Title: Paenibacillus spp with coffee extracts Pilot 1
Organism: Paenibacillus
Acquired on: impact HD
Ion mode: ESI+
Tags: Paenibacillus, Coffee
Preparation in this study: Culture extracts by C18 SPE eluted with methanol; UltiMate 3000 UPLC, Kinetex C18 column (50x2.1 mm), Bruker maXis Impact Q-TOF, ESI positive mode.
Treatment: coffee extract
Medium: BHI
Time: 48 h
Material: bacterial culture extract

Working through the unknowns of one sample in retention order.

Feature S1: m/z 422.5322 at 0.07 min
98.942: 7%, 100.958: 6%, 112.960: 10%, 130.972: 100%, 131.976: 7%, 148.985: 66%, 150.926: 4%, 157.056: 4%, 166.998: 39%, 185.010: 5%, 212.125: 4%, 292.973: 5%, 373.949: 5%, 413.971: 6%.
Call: Likely inorganic or metal-containing ion.

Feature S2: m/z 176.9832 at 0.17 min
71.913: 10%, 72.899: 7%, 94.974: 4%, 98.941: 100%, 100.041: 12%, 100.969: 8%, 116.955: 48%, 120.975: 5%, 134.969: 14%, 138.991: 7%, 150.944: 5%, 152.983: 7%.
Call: Likely inorganic or metal-containing ion.

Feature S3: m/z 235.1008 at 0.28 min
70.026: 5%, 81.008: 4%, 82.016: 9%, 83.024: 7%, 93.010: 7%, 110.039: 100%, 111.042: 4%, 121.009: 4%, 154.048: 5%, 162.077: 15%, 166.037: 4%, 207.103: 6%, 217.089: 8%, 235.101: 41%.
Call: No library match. Formula: undetermined.

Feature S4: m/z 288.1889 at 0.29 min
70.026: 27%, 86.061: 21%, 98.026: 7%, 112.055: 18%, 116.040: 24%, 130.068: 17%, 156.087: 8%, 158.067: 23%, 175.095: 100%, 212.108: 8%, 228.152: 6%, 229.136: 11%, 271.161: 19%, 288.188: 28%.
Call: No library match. Formula: undetermined. Neutral losses: NH3 to 271.161. Fragments with one fitting formula: 86.061 C4H8NO+.

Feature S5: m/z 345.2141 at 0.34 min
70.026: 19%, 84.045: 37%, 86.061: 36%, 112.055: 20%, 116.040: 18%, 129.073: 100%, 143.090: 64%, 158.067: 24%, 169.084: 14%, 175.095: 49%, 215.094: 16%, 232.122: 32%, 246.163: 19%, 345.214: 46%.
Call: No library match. Formula: undetermined. Fragments with one fitting formula: 86.061 C4H8NO+, 84.045 C4H6NO+. Possible markers: 84.045 (glutamate or glutamine fragment).

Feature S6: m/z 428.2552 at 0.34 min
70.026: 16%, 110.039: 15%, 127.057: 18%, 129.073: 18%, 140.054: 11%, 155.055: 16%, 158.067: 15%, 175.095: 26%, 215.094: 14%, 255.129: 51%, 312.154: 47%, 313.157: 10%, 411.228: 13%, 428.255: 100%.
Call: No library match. Formula: undetermined. Neutral losses: NH3 to 411.228.

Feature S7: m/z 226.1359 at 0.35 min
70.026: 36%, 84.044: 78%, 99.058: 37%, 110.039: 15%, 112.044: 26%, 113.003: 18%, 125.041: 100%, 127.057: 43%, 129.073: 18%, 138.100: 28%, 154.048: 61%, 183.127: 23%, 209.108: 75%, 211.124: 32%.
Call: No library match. Formula: undetermined. Neutral losses: NH3 to 209.108.

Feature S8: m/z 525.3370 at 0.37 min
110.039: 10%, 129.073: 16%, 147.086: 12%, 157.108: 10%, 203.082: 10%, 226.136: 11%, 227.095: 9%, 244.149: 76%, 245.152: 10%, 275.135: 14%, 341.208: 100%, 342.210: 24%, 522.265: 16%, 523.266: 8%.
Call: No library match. Formula: undetermined. Fragments with one fitting formula: 157.108 C6H13N4O+.

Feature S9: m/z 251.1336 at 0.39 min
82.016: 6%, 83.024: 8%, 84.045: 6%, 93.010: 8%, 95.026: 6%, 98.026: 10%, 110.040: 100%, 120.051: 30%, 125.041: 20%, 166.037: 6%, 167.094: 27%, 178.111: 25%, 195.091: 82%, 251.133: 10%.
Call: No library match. Formula: undetermined. Fragments with one fitting formula: 84.045 C4H6NO+.

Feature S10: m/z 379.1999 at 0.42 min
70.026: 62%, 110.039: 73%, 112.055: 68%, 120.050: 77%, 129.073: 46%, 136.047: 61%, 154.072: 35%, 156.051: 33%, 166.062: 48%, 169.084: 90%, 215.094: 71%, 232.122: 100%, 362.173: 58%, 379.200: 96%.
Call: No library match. Formula: undetermined. Neutral losses: NH3 to 362.173.

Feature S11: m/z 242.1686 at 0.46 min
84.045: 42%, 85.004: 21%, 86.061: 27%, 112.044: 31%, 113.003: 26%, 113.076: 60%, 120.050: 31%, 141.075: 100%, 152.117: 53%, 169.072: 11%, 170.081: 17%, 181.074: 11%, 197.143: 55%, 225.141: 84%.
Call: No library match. Formula: undetermined. Neutral losses: NH3 to 225.141.

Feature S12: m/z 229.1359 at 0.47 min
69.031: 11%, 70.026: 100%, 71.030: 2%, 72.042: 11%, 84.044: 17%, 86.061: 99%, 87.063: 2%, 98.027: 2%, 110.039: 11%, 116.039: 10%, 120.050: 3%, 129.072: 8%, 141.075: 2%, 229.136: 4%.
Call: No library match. Formula: undetermined. Fragments with one fitting formula: 86.061 C4H8NO+, 84.044 C4H6NO+. Possible markers: 84.044 (glutamate or glutamine fragment).

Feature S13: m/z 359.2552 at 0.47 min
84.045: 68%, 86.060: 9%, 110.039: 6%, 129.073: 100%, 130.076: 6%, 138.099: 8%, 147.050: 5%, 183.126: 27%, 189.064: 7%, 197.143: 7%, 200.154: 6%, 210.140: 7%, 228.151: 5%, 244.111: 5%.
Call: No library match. Formula: undetermined. Fragments with one fitting formula: 86.060 C4H8NO+, 84.045 C4H6NO+. Possible markers: 84.045 (glutamate or glutamine fragment).

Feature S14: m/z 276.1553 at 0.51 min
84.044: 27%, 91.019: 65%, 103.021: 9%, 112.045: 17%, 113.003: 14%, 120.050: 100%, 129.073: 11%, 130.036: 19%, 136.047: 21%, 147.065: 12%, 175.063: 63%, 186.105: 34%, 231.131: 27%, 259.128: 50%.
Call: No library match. Formula: undetermined. Neutral losses: NH3 to 259.128. Fragments with one fitting formula: 84.044 C4H6NO+. Possible markers: 84.044 (glutamate or glutamine fragment).

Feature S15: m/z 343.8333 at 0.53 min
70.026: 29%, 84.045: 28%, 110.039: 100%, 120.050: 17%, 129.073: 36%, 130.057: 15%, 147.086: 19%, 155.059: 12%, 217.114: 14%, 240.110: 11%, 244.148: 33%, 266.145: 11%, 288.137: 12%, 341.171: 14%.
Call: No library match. Formula: undetermined. Fragments with one fitting formula: 84.045 C4H6NO+. Possible markers: 84.045 (glutamate or glutamine fragment).

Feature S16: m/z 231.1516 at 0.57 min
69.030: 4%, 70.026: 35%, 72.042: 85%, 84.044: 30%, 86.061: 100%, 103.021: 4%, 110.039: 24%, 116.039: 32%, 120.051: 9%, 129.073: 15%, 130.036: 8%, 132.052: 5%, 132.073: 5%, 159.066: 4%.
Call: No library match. Formula: undetermined. Fragments with one fitting formula: 86.061 C4H8NO+, 84.044 C4H6NO+. Possible markers: 84.044 (glutamate or glutamine fragment).

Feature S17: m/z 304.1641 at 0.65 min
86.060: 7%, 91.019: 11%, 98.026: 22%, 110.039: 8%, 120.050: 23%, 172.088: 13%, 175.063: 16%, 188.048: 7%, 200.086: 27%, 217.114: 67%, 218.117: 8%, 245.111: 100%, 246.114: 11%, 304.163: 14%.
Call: Reads as magnesium adduct ion (MgC14H29O3Cl+). This scan alone may not settle the call.

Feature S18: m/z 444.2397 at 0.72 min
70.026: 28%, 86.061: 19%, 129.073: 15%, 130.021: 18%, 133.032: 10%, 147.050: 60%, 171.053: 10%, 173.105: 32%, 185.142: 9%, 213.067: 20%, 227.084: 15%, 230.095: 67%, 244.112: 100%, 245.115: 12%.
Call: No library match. Formula: undetermined. Fragments with one fitting formula: 86.061 C4H8NO+.

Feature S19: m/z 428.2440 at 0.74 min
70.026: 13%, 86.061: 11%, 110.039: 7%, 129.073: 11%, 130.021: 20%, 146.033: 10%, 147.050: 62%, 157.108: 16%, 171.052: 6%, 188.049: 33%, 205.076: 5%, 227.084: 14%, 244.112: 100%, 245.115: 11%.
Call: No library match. Formula: undetermined. Fragments with one fitting formula: 157.108 C6H13N4O+, 86.061 C4H8NO+.

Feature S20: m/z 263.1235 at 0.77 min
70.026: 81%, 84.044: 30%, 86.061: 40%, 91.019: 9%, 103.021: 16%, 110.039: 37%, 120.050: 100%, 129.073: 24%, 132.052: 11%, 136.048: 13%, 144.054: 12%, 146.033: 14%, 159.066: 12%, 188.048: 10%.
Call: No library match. Formula: undetermined. Fragments with one fitting formula: 86.061 C4H8NO+, 84.044 C4H6NO+. Possible markers: 84.044 (glutamate or glutamine fragment).

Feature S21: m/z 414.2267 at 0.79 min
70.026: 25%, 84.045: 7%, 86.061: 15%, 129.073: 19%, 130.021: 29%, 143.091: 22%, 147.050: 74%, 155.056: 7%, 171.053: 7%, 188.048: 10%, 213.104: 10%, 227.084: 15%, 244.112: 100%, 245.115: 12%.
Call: Reads as magnesium adduct ion (MgC18H36N3O4S+).

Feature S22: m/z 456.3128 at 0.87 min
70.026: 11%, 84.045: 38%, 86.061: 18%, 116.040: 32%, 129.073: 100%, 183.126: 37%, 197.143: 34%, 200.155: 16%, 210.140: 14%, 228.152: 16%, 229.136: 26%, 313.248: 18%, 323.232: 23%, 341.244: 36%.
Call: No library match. Formula: undetermined. Fragments with one fitting formula: 86.061 C4H8NO+, 84.045 C4H6NO+. Possible markers: 84.045 (glutamate or glutamine fragment).

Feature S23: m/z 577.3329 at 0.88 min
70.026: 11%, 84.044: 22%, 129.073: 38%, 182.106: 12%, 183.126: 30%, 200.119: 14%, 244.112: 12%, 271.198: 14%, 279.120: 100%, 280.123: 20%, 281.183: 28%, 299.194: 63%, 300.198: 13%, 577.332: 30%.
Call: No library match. Formula: undetermined. Fragments with one fitting formula: 84.044 C4H6NO+. Possible markers: 84.044 (glutamate or glutamine fragment).

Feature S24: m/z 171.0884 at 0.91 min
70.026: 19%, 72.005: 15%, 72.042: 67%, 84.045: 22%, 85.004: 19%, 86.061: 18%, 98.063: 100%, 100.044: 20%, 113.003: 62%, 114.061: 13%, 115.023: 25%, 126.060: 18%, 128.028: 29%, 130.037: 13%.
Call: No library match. Formula: undetermined. Fragments with one fitting formula: 86.061 C4H8NO+.

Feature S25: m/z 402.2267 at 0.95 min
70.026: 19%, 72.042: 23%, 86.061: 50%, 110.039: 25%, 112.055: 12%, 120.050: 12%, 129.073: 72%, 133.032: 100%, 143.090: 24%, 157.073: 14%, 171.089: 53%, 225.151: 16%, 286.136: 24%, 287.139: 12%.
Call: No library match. Formula: undetermined. Fragments with one fitting formula: 86.061 C4H8NO+.

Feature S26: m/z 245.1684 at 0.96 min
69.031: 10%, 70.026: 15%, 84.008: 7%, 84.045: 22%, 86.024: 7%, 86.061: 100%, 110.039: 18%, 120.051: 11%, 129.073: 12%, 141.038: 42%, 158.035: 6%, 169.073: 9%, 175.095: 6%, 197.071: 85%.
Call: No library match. Formula: undetermined. Fragments with one fitting formula: 86.061 C4H8NO+, 84.045 C4H6NO+. Possible markers: 84.045 (glutamate or glutamine fragment).

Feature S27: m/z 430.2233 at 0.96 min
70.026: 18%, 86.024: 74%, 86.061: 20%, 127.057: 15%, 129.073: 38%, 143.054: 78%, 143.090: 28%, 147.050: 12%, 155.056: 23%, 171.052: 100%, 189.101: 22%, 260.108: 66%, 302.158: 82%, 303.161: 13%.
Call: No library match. Formula: undetermined. Fragments with one fitting formula: 86.061 C4H8NO+, 86.024 C3H4NO2+.

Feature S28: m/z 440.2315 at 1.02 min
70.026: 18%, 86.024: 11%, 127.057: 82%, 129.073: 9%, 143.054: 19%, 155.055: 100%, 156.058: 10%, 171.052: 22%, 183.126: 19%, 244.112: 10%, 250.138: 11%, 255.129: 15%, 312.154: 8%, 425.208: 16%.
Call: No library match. Formula: undetermined. Fragments with one fitting formula: 86.024 C3H4NO2+.

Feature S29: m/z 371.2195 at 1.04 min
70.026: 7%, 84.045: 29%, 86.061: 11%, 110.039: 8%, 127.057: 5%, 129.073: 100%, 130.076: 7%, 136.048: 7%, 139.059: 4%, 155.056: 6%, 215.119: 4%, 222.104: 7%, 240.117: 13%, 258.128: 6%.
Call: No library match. Formula: undetermined. Fragments with one fitting formula: 86.061 C4H8NO+, 84.045 C4H6NO+. Possible markers: 84.045 (glutamate or glutamine fragment).
